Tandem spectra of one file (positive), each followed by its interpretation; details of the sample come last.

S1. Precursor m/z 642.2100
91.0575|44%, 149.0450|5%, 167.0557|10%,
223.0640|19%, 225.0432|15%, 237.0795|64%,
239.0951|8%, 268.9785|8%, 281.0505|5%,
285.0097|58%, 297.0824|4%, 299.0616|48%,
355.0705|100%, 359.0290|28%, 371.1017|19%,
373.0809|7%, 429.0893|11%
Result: Likely siloxane background ion. Observed at 742 s.

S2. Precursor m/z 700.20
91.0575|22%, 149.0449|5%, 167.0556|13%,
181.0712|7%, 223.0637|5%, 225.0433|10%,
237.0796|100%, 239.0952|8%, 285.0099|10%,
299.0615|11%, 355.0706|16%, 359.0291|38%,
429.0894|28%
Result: Likely siloxane background ion. Observed at 745 s.

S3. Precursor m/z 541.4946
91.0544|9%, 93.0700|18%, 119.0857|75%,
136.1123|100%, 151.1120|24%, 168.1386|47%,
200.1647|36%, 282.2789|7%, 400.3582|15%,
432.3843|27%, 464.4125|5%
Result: Small ions: 168.1386 C10H18NO+, 151.1120 C10H15O+, 136.1123 C9H14N+, 119.0857 C9H11+, 93.0700 C7H9+, 91.0544 C7H7+. Observed at 734 s.

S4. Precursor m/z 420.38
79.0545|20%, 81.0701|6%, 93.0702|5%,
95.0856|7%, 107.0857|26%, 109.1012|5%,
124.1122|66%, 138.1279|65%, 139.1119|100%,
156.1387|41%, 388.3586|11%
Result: Small ions: 156.1387 C9H18NO+, 139.1119 C9H15O+, 138.1279 C9H16N+, 124.1122 C8H14N+, 109.1012 C8H13+, 107.0857 C8H11+, 95.0856 C7H11+, 81.0701 C6H9+, 79.0545 C6H7+. Observed at 727 s.

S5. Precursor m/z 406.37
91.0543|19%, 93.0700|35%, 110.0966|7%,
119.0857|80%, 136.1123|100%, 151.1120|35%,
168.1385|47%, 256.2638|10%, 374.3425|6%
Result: Small ions: 168.1385 C10H18NO+, 151.1120 C10H15O+, 136.1123 C9H14N+, 119.0857 C9H11+, 110.0966 C7H12N+, 93.0700 C7H9+, 91.0543 C7H7+. Observed at 726 s.

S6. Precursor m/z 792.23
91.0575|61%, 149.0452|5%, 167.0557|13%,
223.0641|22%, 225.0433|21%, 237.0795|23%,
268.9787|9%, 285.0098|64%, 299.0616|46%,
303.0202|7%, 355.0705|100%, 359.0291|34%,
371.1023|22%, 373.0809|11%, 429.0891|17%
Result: Likely siloxane background ion. Observed at 729 s.

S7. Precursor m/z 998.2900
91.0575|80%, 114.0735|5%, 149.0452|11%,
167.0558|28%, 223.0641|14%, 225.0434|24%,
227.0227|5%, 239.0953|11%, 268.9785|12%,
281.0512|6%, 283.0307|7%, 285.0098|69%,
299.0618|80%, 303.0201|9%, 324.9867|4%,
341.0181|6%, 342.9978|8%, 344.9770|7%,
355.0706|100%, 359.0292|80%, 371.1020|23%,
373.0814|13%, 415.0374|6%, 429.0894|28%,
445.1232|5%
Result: Likely siloxane background ion. Observed at 736 s.

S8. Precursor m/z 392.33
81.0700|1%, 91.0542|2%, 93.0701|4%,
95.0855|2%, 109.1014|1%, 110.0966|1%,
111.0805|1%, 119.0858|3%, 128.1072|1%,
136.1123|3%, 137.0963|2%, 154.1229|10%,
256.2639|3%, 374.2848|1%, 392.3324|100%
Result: Small ions: 154.1229 C9H16NO+, 137.0963 C9H13O+, 136.1123 C9H14N+, 128.1072 C7H14NO+, 119.0858 C9H11+, 111.0805 C7H11O+, 110.0966 C7H12N+, 109.1014 C8H13+, 95.0855 C7H11+, 93.0701 C7H9+, 91.0542 C7H7+, 81.0700 C6H9+. Observed at 725 s.

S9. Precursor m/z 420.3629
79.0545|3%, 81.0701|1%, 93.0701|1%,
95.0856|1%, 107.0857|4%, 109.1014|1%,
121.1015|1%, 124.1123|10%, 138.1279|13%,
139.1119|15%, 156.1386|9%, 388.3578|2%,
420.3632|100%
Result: Small ions: 156.1386 C9H18NO+, 139.1119 C9H15O+, 138.1279 C9H16N+, 124.1123 C8H14N+, 107.0857 C8H11+, 95.0856 C7H11+, 93.0701 C7H9+, 81.0701 C6H9+, 79.0545 C6H7+. Observed at 727 s.

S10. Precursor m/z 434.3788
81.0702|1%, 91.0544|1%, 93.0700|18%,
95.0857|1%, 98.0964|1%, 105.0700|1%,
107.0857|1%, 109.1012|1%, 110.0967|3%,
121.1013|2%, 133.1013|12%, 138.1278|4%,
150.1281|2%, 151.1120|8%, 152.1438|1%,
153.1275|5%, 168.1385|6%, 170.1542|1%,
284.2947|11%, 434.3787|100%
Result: Small ions: 170.1542 C10H20NO+, 168.1385 C10H18NO+, 153.1275 C10H17O+, 152.1438 C10H18N+, 151.1120 C10H15O+, 150.1281 C10H16N+, 138.1278 C9H16N+, 133.1013 C10H13+, 121.1013 C9H13+, 110.0967 C7H12N+, 109.1012 C8H13+, 107.0857 C8H11+, 105.0700 C8H9+, 98.0964 C6H12N+, 95.0857 C7H11+, 93.0700 C7H9+, 91.0544 C7H7+, 81.0702 C6H9+. Observed at 740 s.

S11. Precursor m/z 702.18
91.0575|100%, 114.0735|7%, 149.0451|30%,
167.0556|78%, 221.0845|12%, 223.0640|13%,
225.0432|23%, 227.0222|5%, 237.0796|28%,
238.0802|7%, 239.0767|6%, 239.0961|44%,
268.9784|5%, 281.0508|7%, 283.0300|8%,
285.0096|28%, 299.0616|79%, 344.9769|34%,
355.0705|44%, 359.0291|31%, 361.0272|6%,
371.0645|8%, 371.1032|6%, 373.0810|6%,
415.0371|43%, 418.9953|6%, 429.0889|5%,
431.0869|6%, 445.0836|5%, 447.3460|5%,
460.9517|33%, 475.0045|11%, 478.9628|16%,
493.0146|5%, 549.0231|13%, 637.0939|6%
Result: Likely siloxane background ion. Observed at 746 s.

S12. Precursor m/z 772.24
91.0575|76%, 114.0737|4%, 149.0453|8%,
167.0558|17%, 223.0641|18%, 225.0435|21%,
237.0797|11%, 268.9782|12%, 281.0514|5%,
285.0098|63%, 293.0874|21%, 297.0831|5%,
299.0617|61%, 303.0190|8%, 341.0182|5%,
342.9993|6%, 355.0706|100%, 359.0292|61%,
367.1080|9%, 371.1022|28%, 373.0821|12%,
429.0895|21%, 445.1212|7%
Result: Likely siloxane background ion. Observed at 734 s.

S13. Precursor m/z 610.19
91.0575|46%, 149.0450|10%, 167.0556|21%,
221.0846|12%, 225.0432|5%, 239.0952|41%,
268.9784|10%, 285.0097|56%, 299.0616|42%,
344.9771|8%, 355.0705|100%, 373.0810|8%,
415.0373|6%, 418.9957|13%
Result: Likely siloxane background ion. Observed at 728 s.

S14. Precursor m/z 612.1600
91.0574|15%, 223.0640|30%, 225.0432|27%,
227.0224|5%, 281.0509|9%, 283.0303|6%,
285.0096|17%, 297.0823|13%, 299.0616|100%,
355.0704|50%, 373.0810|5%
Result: Likely siloxane background ion. Observed at 743 s.

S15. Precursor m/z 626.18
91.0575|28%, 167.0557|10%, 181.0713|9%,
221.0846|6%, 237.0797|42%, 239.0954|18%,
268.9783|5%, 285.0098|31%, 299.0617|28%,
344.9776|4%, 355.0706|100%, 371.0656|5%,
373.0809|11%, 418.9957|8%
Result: Likely siloxane background ion. Observed at 737 s.

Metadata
Source given for the study: environmental samples
Mass spectrometer: Q Exactive
This injection: material: reef seawater dissolved organic matter (PPL extract); setting: coral reef, Moorea; extract: solid-phase extraction (PPL)
Title: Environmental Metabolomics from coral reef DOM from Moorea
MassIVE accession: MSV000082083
